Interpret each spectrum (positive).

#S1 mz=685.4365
685.4365, 100 C37H67O7P2+ (precursor) / 519.2615, 3 / 511.4571, 8 / 510.4564, 31 / 509.4521, 11 / 311.2818, 4 / 286.2323, 3 / 194.9827, 7 CH9O7P2+
137.1075, 3 / 111.0879, 4
ID: Ion formula probably C37H67O7P2+. This scan alone may not settle the call. Estimated probability 0.87. It comes off at 7.1 min.

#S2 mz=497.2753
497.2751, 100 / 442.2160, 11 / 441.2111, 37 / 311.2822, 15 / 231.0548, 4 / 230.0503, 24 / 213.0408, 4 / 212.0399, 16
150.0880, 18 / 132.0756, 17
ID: Ion formula probably C26H34N8NaO+. This scan alone may not settle the call. It comes off at 5.7 min.

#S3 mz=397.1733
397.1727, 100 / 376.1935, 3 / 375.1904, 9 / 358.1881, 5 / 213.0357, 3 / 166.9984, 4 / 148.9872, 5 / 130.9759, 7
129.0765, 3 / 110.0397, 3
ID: Ion formula probably C20H26N2NaO5+. This scan alone may not settle the call. It comes off at 4.6 min.

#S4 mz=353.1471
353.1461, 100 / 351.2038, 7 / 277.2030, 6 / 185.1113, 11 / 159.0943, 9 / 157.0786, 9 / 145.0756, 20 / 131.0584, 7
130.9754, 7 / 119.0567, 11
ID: Ion formula probably C18H22N2NaO4+. This scan alone may not settle the call. It comes off at 4.2 min.

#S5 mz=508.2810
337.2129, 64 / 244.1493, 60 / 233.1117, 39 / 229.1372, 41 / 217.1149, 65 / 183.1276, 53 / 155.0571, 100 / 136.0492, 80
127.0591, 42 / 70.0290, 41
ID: By mass alone: 70.0290 C3H4NO+. No confident formula. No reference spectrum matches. It comes off at 3.0 min.

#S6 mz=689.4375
689.4375, 15 C34H67NaO10P+ (precursor) / 686.4477, 4 / 496.4421, 5 / 495.4406, 23 C31H59O4+ / 401.2066, 4 / 211.1244, 4 / 195.9854, 5 / 194.9819, 100
120.0565, 4 / 109.0705, 3
ID: Ion formula probably C34H67NaO10P+. It comes off at 6.1 min.

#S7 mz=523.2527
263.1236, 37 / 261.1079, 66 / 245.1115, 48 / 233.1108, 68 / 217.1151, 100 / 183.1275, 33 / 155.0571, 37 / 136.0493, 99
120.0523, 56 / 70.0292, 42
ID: By mass alone: 70.0292 C3H4NO+. No confident formula. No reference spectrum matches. It comes off at 3.0 min.

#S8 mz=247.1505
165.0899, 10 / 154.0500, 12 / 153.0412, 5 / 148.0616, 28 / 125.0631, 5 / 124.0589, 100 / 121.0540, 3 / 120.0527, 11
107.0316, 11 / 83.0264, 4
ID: No confident formula. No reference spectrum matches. It comes off at 6.7 min.

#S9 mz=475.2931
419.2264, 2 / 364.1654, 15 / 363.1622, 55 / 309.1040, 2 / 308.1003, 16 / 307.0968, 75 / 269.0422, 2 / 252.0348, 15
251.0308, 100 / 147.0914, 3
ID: Ion formula probably C26H35N8O+. Another ion of the same compound would help confirm this. Much of the strong signal is not assigned to this ion. It comes off at 5.7 min.

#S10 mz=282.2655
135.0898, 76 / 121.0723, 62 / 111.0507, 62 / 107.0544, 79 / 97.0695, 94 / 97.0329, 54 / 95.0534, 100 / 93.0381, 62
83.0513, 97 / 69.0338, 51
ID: By mass alone: 69.0338 C4H5O+. No confident formula. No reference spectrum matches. It comes off at 5.9 min.

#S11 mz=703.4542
703.4523, 10 C35H69NaO10P+ (precursor) / 510.4557, 7 / 509.4539, 18 C30H62NaO4+ / 359.0216, 4 / 356.0611, 3 / 355.0583, 9 / 299.0486, 5 / 284.9952, 3
195.9866, 4 / 194.9825, 100
ID: Ion formula probably C35H69NaO10P+. It comes off at 7.0 min.

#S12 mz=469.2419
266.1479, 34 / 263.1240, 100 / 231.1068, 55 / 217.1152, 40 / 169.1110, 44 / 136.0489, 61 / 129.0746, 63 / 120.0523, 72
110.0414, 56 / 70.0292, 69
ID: By mass alone: 70.0292 C3H4NO+. No confident formula. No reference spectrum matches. It comes off at 4.0 min.

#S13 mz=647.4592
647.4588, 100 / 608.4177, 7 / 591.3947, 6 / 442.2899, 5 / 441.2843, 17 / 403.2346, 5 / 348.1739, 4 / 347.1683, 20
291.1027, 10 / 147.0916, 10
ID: Losses from the precursor: C4H8 to 591.3947. By mass alone: 147.0916 C9H11N2+. No confident formula. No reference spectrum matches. It comes off at 7.9 min.

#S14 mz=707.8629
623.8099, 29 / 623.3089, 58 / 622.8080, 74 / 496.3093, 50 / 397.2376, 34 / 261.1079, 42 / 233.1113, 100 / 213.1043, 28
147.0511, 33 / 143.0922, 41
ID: By mass alone: 143.0922 C5H11N4O+. No confident formula. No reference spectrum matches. It comes off at 2.8 min.

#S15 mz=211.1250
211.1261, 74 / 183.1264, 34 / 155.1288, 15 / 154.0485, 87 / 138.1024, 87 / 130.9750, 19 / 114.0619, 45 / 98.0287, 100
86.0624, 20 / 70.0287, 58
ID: No confident formula. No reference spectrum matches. It comes off at 4.6 min.

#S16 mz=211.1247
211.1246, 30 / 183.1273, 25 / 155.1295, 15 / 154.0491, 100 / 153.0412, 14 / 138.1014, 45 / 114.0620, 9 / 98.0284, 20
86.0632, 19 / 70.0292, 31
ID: No confident formula. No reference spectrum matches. It comes off at 2.6 min.

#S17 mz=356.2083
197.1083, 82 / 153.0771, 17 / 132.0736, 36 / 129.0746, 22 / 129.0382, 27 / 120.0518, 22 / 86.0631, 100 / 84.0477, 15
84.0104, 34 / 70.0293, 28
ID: By mass alone: 153.0771 C6H9N4O+, 70.0293 C3H4NO+. No confident formula. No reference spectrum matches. It comes off at 3.1 min.

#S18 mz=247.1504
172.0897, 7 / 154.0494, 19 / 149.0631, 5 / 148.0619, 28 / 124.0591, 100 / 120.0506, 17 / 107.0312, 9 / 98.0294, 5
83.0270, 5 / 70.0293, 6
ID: No confident formula. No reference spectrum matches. It comes off at 6.1 min.

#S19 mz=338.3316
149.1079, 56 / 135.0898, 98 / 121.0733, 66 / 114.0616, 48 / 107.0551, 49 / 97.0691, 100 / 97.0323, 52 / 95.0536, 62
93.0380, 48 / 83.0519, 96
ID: No confident formula. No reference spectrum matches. It comes off at 6.8 min.

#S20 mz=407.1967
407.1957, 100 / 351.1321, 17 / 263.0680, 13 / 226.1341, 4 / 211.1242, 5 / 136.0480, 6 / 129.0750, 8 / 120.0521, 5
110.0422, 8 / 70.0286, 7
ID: Losses from the precursor: C4H8 to 351.1321. By mass alone: 70.0286 C3H4NO+. No confident formula. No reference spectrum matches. It comes off at 4.1 min.

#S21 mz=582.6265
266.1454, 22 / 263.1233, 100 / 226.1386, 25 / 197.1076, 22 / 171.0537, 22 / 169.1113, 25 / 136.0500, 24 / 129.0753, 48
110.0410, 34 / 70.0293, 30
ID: By mass alone: 136.0500 C6H6N3O+, 70.0293 C3H4NO+. No confident formula. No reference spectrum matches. It comes off at 4.4 min.

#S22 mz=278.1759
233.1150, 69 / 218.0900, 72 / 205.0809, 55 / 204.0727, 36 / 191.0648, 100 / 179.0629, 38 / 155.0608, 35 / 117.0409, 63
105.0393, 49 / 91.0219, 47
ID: No confident formula. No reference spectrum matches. It comes off at 3.8 min.

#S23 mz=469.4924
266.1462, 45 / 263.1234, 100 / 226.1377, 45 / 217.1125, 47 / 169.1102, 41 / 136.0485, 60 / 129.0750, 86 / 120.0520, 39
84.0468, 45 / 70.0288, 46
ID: By mass alone: 70.0288 C3H4NO+. No confident formula. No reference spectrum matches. It comes off at 4.1 min.

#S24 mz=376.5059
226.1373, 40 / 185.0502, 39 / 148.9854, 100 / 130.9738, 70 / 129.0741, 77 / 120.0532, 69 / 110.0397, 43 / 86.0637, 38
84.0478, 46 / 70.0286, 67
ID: Reads as inorganic or metal-containing ion. This scan alone may not settle the call. Estimated probability 0.63. It comes off at 4.1 min.

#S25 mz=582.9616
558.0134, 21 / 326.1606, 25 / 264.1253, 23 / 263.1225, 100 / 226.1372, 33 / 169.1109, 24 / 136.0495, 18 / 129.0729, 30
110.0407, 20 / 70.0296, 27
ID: No confident formula. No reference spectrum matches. It comes off at 4.4 min.

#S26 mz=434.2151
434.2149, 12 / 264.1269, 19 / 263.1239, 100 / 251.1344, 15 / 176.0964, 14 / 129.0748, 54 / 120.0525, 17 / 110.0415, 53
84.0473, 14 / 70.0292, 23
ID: By mass alone: 70.0292 C3H4NO+. No confident formula. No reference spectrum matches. It comes off at 2.7 min.

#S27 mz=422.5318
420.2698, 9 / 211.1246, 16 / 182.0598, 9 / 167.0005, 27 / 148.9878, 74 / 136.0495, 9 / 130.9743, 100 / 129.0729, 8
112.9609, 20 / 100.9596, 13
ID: Reads as inorganic or metal-containing ion. Estimated probability 0.80. It comes off at 4.3 min.

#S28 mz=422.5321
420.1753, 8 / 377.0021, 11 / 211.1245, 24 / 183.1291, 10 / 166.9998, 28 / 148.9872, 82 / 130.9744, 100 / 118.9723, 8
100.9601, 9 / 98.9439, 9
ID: Reads as inorganic or metal-containing ion. Estimated probability 0.80. It comes off at 4.9 min.

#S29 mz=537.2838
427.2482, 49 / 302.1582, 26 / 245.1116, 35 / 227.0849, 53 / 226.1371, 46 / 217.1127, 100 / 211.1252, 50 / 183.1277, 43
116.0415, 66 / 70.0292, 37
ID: By mass alone: 70.0292 C3H4NO+. No confident formula. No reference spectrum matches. It comes off at 2.9 min.

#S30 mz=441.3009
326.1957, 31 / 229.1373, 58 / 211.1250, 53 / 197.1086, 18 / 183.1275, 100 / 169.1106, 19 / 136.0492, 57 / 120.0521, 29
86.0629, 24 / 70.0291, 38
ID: By mass alone: 70.0291 C3H4NO+. No confident formula. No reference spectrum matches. It comes off at 3.1 min.

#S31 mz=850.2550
429.0837, 18 C24H15NO7+• / 371.0936, 22 / 360.0177, 10 C9H12O15+• / 359.0199, 31 / 357.0577, 18 / 356.0615, 33 / 355.0603, 100 / 299.0482, 33
284.9969, 18 C6H7NO12+• / 223.0448, 19 C7H11O8+
ID: Ion formula probably C42H44NO18+. Another ion of the same compound would help confirm this. Estimated probability 0.78. It comes off at 7.7 min.

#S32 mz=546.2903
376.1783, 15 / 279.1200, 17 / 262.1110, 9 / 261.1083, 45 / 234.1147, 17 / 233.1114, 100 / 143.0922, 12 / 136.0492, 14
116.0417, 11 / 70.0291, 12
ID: By mass alone: 143.0922 C5H11N4O+, 70.0291 C3H4NO+. No confident formula. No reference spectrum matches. It comes off at 2.7 min.

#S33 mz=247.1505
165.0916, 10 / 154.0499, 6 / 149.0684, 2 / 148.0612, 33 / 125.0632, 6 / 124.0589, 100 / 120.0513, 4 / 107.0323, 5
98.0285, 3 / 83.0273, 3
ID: No confident formula. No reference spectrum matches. It comes off at 7.9 min.

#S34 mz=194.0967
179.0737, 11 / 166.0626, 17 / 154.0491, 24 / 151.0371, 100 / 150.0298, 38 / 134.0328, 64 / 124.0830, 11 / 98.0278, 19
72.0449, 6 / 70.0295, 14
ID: By mass alone: 72.0449 C3H6NO+. No confident formula. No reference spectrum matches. It comes off at 4.4 min.

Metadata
Source: Bacillus sp.
Instrument: impact HD
Preparation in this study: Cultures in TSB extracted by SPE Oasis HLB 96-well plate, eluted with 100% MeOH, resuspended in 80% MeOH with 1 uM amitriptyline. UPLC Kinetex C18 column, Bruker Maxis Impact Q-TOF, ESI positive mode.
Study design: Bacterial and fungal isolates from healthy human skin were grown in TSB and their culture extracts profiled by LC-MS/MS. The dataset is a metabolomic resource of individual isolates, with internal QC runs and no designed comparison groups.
Setting: human skin isolate
Extract: SPE HLB, 100% MeOH elution
Material: culture extract of skin isolate
Medium: TSB
Dataset: Human Skin Microbiome Isolates
Repository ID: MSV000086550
